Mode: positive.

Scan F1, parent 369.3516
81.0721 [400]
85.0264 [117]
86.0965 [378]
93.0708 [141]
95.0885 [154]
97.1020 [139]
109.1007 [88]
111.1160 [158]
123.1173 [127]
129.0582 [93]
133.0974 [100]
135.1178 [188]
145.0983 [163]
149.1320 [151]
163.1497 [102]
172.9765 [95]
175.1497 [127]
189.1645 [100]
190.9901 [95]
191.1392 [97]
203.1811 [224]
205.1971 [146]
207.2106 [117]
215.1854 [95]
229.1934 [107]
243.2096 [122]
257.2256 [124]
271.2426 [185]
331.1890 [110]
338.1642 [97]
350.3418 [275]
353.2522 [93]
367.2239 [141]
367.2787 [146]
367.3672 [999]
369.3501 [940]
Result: Low-mass fragments fit 149.1320 C11H17+, 135.1178 C10H15+, 133.0974 C5H13N2O2+, 123.1173 C9H15+, 111.1160 C8H15+, 109.1007 C8H13+, 97.1020 C7H13+, 93.0708 C7H9+, 86.0965 C5H12N+. RT 464 s.

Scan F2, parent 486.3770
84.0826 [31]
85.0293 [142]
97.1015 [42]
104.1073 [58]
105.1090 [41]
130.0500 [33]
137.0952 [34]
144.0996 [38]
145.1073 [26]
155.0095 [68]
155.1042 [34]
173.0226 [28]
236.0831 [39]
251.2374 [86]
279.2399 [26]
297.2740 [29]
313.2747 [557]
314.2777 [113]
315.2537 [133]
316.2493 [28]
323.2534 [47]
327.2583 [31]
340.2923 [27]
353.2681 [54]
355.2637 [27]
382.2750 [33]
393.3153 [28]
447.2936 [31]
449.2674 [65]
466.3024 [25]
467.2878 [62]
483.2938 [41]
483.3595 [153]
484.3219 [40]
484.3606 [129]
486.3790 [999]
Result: Candidate ion formulas, none certain: C27H52NO6+, score 0.31. Low-mass fragments fit 130.0500 C5H8NO3+, 104.1073 C5H14NO+, 97.1015 C7H13+, 85.0293 C4H5O2+. RT 463 s.

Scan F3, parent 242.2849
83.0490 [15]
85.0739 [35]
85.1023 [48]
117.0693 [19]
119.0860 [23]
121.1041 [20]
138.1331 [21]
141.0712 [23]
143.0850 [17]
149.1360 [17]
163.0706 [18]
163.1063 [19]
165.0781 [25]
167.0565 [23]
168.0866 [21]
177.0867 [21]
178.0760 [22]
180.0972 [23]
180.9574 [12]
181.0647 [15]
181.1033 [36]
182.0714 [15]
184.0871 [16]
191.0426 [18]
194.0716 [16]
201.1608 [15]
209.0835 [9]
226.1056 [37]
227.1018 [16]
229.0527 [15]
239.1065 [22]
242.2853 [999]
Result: Ion formula probably C16H36N+. A better scan would help confirm this. RT 462 s.

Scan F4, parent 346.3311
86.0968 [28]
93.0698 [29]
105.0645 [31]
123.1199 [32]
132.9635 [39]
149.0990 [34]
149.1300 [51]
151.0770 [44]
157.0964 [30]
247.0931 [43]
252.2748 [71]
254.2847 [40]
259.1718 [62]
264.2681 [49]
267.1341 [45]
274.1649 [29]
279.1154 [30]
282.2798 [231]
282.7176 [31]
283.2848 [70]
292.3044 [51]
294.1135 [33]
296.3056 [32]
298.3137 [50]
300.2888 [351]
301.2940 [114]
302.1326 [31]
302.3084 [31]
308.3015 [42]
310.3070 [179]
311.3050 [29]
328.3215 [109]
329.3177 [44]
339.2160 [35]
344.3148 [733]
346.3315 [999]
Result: Ion formula probably C20H44NO3+. A better scan would help confirm this. RT 452 s.

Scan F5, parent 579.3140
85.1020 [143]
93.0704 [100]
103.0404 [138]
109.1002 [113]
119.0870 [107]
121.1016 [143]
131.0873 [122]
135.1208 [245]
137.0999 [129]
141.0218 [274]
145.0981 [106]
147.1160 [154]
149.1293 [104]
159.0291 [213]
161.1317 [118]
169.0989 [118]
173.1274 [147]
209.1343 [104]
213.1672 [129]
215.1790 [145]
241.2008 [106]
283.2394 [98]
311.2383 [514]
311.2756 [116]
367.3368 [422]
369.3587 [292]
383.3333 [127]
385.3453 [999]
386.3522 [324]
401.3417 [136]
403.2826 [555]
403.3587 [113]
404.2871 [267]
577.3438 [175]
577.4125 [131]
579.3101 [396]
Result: Ion formula probably C31H47O10+. A better scan would help confirm this. (p = 0.80). RT 468 s.
Peak assignments: 579.3101 = precursor; 403.2826 = C25H39O4+ loss of C6H8O6; 401.3417 = C27H45O2+ loss of C4H2O8; 385.3453 = C27H45O+ loss of C4H2O9; 383.3333 = C27H43O+ loss of C4H4O9; 367.3368 = C27H43+; 311.2383 = C22H31O+; 215.1790 = C16H23+; 161.1317 = C12H17+; 159.0291 = C6H7O5+; 147.1160 = C11H15+; 121.1016 = C9H13+; 93.0704 = C7H9+; 85.1020 = C6H13+

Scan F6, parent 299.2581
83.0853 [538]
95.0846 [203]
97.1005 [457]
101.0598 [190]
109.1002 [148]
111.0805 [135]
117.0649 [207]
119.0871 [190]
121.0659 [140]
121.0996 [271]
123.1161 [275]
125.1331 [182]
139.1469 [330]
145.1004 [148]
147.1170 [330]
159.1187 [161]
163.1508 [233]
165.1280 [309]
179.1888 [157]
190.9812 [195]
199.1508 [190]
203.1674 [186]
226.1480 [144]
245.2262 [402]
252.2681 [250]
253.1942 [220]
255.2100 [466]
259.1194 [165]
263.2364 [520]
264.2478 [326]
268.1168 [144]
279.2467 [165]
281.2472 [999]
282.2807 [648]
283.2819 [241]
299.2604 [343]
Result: [M+H]+ of C18H34O3; best candidate, uncertain: FA 18:1+1O, CCCCCCCCC1OC1CCCCCCCC(=O)O. RT 460 s.

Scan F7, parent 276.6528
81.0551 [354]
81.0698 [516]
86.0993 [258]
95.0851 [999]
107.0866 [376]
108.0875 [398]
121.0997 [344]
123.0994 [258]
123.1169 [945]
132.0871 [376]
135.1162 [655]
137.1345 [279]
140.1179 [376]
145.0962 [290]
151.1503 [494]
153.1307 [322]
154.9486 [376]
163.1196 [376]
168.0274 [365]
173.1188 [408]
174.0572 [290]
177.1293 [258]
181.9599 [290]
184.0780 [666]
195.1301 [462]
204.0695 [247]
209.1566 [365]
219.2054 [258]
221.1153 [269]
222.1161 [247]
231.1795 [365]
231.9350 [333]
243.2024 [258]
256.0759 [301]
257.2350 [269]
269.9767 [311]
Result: Unassigned. RT 452 s.

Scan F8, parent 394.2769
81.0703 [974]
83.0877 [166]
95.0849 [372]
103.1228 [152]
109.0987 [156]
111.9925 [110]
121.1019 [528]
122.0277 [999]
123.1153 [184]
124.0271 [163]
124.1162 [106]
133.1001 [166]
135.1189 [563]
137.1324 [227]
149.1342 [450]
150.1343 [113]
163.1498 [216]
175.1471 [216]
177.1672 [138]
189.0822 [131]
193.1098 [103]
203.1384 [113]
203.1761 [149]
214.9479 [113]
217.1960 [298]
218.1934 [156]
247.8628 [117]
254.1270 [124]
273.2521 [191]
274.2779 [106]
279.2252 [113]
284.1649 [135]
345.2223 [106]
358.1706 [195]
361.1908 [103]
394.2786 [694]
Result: Composition C23H40NO2S+; not identified further. A better scan would help confirm this. RT 457 s.

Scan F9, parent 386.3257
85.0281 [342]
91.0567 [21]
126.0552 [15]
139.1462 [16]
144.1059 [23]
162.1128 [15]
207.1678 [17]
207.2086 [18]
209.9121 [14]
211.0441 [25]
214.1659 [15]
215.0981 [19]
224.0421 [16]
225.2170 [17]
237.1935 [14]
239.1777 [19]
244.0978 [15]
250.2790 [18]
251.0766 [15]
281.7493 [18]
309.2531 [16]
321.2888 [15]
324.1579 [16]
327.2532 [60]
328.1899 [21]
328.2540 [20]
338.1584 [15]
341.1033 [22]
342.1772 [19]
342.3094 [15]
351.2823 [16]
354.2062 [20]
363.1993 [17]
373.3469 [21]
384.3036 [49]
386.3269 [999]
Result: Ion formula probably C22H44NO4+. Class: Fatty Acyls. (p = 0.84). RT 455 s.
Peak assignments: 386.3269 = precursor; 327.2532 = C19H35O4+ loss of C3H9N; 162.1128 = C7H16NO3+; 126.0552 = C6H8NO2+; 85.0281 = C4H5O2+

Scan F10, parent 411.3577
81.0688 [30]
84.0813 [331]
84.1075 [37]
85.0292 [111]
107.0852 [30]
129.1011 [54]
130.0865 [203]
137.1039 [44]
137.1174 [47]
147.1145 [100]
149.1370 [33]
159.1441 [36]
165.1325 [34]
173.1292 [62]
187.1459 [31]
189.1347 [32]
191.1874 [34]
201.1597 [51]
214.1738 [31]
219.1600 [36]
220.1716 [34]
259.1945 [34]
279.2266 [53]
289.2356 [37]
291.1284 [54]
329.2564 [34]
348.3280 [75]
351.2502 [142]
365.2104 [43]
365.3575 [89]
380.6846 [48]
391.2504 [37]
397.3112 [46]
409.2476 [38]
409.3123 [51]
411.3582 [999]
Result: Likely formula C24H46N2O3 ([M+H]+, ion C24H47N2O3+). RT 455 s.

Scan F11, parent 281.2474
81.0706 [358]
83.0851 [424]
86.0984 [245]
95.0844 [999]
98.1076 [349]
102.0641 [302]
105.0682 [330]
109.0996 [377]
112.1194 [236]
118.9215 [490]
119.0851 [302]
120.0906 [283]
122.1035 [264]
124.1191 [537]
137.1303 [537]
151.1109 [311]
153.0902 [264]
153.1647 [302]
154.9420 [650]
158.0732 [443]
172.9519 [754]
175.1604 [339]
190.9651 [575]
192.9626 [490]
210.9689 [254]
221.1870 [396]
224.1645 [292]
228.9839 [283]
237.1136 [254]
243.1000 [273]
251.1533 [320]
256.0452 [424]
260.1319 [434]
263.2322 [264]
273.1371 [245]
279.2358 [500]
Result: Low-mass fragments fit 153.1647 C11H21+, 83.0851 C6H11+, 81.0706 C6H9+. RT 459 s.

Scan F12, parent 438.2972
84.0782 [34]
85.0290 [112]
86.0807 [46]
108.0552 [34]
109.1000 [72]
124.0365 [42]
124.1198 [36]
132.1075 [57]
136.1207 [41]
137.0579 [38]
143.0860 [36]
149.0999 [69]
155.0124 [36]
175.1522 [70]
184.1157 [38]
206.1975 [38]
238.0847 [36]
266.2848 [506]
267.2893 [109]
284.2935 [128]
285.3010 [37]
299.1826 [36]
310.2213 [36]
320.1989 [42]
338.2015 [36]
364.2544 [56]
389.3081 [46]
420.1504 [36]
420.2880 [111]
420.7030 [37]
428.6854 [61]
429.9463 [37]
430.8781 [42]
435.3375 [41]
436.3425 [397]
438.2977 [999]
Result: Tentatively the lipid LPE O-16:1 (C21H44NO6P, [M+H]+). RT 469 s.

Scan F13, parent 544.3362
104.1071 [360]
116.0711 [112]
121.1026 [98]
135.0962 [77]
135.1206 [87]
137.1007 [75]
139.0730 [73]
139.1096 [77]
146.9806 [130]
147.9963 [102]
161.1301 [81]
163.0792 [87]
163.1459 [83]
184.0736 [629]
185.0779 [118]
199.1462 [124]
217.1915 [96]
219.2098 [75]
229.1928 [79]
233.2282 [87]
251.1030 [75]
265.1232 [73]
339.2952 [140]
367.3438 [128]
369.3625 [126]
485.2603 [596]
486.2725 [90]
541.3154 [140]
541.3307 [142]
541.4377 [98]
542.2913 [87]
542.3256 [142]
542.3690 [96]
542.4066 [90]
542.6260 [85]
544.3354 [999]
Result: Composition C26H52NNaO7P+; not identified further. RT 467 s.

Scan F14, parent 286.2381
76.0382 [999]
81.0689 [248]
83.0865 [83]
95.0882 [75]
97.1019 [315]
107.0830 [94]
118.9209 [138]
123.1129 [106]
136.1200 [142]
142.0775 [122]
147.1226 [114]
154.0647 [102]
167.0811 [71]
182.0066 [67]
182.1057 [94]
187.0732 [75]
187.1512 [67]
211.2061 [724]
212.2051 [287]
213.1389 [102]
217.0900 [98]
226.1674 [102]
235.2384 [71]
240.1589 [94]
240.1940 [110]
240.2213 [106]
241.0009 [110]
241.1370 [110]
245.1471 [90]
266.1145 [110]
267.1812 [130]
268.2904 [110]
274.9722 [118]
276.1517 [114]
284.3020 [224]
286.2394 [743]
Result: Composition C16H32NO3+; not identified further. RT 471 s.

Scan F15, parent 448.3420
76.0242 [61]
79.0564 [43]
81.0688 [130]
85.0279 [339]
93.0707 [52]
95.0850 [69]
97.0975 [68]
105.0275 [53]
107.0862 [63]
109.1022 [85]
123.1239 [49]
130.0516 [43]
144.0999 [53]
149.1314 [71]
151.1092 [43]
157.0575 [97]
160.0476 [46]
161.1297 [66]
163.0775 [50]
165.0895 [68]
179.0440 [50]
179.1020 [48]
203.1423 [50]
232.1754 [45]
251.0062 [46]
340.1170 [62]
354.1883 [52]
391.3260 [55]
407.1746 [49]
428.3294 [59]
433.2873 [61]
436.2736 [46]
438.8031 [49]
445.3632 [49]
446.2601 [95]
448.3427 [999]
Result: Composition C27H46NO4+; not identified further. RT 464 s.

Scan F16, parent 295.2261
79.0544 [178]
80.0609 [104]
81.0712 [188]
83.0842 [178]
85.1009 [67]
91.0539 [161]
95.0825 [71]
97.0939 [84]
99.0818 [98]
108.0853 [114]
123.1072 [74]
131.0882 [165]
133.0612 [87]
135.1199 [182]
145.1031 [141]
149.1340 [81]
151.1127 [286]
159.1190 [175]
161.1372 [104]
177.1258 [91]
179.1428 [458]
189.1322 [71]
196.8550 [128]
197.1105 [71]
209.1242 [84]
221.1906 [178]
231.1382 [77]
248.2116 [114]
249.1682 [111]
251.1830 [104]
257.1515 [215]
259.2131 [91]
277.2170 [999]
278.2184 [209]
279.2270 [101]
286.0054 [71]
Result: Composition C18H31O3+; not identified further. RT 468 s.

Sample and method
Sample origin: Mus musculus
Instrument: maXis
Preparation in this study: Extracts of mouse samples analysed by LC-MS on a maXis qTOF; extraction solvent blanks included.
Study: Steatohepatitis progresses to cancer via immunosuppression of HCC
Keywords: HCC, NAFLD, NASH
